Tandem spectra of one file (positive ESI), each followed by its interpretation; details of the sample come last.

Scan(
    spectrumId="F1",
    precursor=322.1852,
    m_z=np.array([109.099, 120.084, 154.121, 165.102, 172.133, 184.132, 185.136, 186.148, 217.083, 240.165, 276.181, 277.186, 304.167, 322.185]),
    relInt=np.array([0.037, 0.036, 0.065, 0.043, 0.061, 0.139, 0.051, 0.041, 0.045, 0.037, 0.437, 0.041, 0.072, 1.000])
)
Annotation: Precursor loses CH2O2 to 276.181. Candidate ion formulas, none certain: C14H28NO7+ (score 0.67, explains 40%). The first would be C14H27NO7 as [M+H]+. Assuming C14H28NO7+: assigned ions: 276.181 C13H26NO5+, 186.148 C10H20NO2+, 184.132 C10H18NO2+, 172.133 C9H18NO2+. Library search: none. RT = 1.7 min

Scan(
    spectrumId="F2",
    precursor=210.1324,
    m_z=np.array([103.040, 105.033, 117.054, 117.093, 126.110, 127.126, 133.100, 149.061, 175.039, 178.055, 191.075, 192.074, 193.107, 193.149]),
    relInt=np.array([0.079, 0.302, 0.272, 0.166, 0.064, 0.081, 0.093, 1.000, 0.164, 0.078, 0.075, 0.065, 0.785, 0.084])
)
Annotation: No confident formula. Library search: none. RT = 1.8 min

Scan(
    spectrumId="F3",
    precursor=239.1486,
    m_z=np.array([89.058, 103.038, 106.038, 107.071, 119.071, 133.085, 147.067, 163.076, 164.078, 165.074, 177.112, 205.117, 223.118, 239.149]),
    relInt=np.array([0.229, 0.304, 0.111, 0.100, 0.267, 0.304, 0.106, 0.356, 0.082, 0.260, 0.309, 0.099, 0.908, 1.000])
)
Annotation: Tentative composition C10H23O6+. RT = 1.8 min.
Fragment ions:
  239.149: C10H23O6+ (precursor)
  223.118: C9H19O6+
  177.112: C8H17O4+
  165.074: C6H13O5+
  133.085: C6H13O3+
  119.071: C5H11O3+
  107.071: C4H11O3+
  103.038: C4H7O3+
  89.058: C4H9O2+
Ranked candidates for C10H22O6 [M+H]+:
  pentaethylene glycol, OCCOCCOCCOCCOCCO (0.15)
  COCC(COCC(CO)OC)OCCO (0.04)
  4-[2-[2-(2-hydroxyethoxy)ethoxy]ethoxy]butane-1,3-diol, OCCOCCOCCOCC(O)CCO (0.04)
  something else (0.77)

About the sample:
Acquired on: maXis
Run details: run type: blank
Title: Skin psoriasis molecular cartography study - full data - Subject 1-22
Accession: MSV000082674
